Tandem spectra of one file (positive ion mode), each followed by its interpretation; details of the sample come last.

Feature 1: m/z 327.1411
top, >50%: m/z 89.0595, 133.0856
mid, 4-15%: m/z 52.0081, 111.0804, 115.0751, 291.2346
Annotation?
Best ion formula, uncertain: C14H24NaO7+. Another ion of the same compound would help confirm this. (p = 0.68) The spectrum may be mixed. It comes off at 38 s. Collision energy 30.
Annotated peaks: 89.0595 C4H9O2+; 111.0804 C7H11O+; 115.0751 C6H11O2+; 133.0856 C6H13O3+

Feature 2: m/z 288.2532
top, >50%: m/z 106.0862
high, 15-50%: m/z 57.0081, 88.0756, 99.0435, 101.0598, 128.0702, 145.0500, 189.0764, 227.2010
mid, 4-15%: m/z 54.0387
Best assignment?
[M+H]+ of C16H33NO3; a weak lead is Lauryl diethanolamide, CCCCCCCCCCCC(=O)N(CCO)CCO or something close to it. (p = 0.56) The spectrum may be mixed. It comes off at 38 s. Collision energy 30.
Possible structures for C16H33NO3 [M+H]+ (probability): Lauryl diethanolamide, CCCCCCCCCCCC(=O)N(CCO)CCO: 56%; none of these: 44%
Annotated peaks: 88.0756 C4H10NO+; 99.0435 C5H7O2+; 101.0598 C5H9O2+; 106.0862 C4H12NO2+; 128.0702 C6H10NO2+; 227.2010 C14H27O2+ loss of C2H7NO

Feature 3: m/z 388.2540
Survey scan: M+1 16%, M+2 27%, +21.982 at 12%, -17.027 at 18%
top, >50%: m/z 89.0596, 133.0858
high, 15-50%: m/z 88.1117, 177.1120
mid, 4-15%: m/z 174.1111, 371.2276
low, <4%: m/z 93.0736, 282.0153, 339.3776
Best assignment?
Likely Octaethylene glycol, OCCOCCOCCOCCOCCOCCOCCOCCO (C16H34O9, [M+NH4]+). Class: Organooxygen compounds. (p = 0.89). It comes off at 39 s. Collision energy 30.
Possible structures for C16H34O9 [M+NH4]+ (probability): Octaethylene glycol, OCCOCCOCCOCCOCCOCCOCCOCCO: 89%; none of these: 11%
Annotated peaks: 89.0596 C4H9O2+ (*CCOCCO); 133.0858 C6H13O3+ (*CCOCCOCCO); 177.1120 C8H17O4+ (*CCOCCOCCOCCO); 371.2276 C16H35O9+ loss of NH3

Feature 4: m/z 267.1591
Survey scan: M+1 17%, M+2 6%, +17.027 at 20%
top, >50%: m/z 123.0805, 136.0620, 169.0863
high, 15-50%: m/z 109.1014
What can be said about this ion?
Ion formula C15H23O4+; adduct and structure open. (p = 0.92). It comes off at 38 s. Collision energy 30.
Annotated peaks: 109.1014 C8H13+; 123.0805 C8H11O+; 169.0863 C9H13O3+ loss of C6H10O

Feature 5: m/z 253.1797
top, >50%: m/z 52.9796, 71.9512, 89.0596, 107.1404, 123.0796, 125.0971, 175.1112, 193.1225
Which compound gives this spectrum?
Best ion formula, uncertain: C15H25O3+. (p = 0.76) The spectrum may be mixed. It comes off at 38 s. Collision energy 30.
Annotated peaks: 123.0796 C8H11O+; 175.1112 C12H15O+ loss of C3H10O2; 193.1225 C12H17O2+ loss of C3H8O

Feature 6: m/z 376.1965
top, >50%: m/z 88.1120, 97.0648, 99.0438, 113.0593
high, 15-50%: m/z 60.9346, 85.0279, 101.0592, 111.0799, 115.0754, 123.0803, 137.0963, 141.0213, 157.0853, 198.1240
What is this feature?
Best ion formula, uncertain: C17H30NO8+. (p = 0.85) The spectrum may be mixed. It comes off at 38 s. Collision energy 30.
Annotated peaks: 85.0279 C4H5O2+; 97.0648 C6H9O+; 99.0438 C5H7O2+; 101.0592 C5H9O2+; 111.0799 C7H11O+; 113.0593 C6H9O2+; 115.0754 C6H11O2+; 123.0803 C8H11O+; 137.0963 C9H13O+; 157.0853 C8H13O3+

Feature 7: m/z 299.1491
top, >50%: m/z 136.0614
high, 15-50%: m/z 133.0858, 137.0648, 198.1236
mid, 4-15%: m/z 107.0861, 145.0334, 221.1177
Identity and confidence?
Best ion formula, uncertain: C15H23O6+. Another ion of the same compound would help confirm this. Some main peaks are unassigned, so the spectrum may be mixed. The spectrum may be mixed. It comes off at 38 s. Collision energy 30.

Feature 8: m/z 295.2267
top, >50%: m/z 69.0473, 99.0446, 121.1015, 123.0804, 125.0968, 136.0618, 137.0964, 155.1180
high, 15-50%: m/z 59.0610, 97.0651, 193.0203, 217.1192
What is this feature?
Best ion formula, uncertain: C18H31O3+. (p = 0.68) The spectrum may be mixed. It comes off at 39 s. Collision energy 30.
Annotated peaks: 97.0651 C6H9O+; 99.0446 C5H7O2+; 121.1015 C9H13+; 123.0804 C8H11O+; 125.0968 C8H13O+; 137.0964 C9H13O+

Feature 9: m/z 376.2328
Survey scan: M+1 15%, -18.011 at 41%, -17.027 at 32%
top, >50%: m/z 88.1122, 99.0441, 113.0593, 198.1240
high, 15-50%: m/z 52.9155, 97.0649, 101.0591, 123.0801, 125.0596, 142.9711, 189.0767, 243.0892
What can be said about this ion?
Best ion formula, uncertain: C18H34NO7+. A better scan would help confirm this. (p = 0.80). It comes off at 39 s. Collision energy 30.
Annotated peaks: 88.1122 C5H14N+; 97.0649 C6H9O+; 99.0441 C5H7O2+; 101.0591 C5H9O2+; 113.0593 C6H9O2+; 123.0801 C8H11O+; 125.0596 C7H9O2+

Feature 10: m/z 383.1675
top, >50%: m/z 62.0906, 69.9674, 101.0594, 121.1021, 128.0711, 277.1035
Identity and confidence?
Ion formula C17H28NaO8+; adduct and structure open. Another ion of the same compound would help confirm this. The spectrum may be mixed. It comes off at 38 s. Collision energy 30.

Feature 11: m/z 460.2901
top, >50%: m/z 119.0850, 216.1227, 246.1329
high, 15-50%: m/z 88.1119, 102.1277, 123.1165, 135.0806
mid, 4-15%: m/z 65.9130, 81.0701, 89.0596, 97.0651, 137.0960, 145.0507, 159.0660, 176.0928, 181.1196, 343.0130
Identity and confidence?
Best ion formula, uncertain: C23H42NO8+. The call may need more than this one scan. (p = 0.68) The spectrum may be mixed. It comes off at 38 s. Collision energy 30.
Annotated peaks: 81.0701 C6H9+; 89.0596 C4H9O2+; 97.0651 C6H9O+; 119.0850 C9H11+; 123.1165 C9H15+; 135.0806 C9H11O+; 137.0960 C9H13O+; 216.1227 C10H18NO4+; 246.1329 C11H20NO5+

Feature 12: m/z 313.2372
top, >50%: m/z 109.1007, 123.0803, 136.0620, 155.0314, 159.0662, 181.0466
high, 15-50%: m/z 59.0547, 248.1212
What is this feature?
Best ion formula, uncertain: C18H33O4+. A better scan would help confirm this. The spectrum may be mixed. It comes off at 38 s. Collision energy 30.

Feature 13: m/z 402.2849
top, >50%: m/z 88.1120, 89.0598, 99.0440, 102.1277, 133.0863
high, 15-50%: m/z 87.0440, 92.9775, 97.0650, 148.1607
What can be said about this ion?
Best ion formula, uncertain: C21H40NO6+. (p = 0.78) The spectrum may be mixed. It comes off at 38 s. Collision energy 30.
Annotated peaks: 87.0440 C4H7O2+; 88.1120 C5H14N+; 97.0650 C6H9O+; 99.0440 C5H7O2+; 102.1277 C6H16N+

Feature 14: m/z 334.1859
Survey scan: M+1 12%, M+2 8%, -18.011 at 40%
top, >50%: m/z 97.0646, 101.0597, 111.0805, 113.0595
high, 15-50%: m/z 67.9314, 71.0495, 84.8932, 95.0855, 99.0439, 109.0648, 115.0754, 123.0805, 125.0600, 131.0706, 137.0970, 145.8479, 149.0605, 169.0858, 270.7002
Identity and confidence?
Likely formula C15H24O7 ([M+NH4]+, ion C15H28NO7+). (p = 0.78). It comes off at 39 s. Collision energy 30.
Annotated peaks: 71.0495 C4H7O+; 95.0855 C7H11+; 97.0646 C6H9O+; 99.0439 C5H7O2+; 101.0597 C5H9O2+; 109.0648 C7H9O+; 111.0805 C7H11O+; 113.0595 C6H9O2+; 115.0754 C6H11O2+; 123.0805 C8H11O+; 125.0600 C7H9O2+; 131.0706 C6H11O3+; 169.0858 C9H13O3+

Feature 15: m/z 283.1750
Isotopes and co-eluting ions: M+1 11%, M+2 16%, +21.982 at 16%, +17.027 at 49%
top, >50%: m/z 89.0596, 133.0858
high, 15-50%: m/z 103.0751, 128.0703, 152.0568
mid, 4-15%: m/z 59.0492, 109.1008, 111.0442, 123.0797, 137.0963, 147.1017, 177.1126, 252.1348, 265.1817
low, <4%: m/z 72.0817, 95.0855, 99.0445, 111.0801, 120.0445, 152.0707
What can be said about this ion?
[M+H]+ of C12H26O7; a weak lead is Hexaethylene glycol, OCCOCCOCCOCCOCCOCCO or something close to it. (p = 0.61). It comes off at 39 s. Collision energy 30.
Possible structures for C12H26O7 [M+H]+ (probability): Hexaethylene glycol, OCCOCCOCCOCCOCCOCCO: 44%; none of these: 56%
Annotated peaks: 59.0492 C3H7O+; 89.0596 C4H9O2+; 103.0751 C5H11O2+; 109.1008 C8H13+; 111.0442 C6H7O2+; 123.0797 C8H11O+; 133.0858 C6H13O3+; 137.0963 C9H13O+; 147.1017 C7H15O3+; 177.1126 C8H17O4+

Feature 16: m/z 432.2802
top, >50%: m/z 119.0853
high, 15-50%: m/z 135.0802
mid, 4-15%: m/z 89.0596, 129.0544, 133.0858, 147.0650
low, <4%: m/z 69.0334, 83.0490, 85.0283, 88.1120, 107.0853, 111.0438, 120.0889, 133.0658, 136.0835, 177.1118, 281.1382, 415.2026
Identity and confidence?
Likely Nonaethylene glycol, OCCOCCOCCOCCOCCOCCOCCOCCOCCO (C18H38O10, [M+NH4]+). Class: Organooxygen compounds. A better scan would help confirm this. (p = 0.85) The spectrum may be mixed. It comes off at 39 s. Collision energy 30.
Possible structures for C18H38O10 [M+NH4]+ (probability): Nonaethylene glycol, OCCOCCOCCOCCOCCOCCOCCOCCOCCO: 85%; none of these: 15%
Annotated peaks: 89.0596 C4H9O2+ (*CCOCCO); 119.0853 C9H11+; 129.0544 C6H9O3+; 133.0858 C6H13O3+ (*CCOCCOCCO); 135.0802 C9H11O+; 147.0650 C6H11O4+

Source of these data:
Instrument: Thermo Orbitrap ID-X Tribrid
Sample: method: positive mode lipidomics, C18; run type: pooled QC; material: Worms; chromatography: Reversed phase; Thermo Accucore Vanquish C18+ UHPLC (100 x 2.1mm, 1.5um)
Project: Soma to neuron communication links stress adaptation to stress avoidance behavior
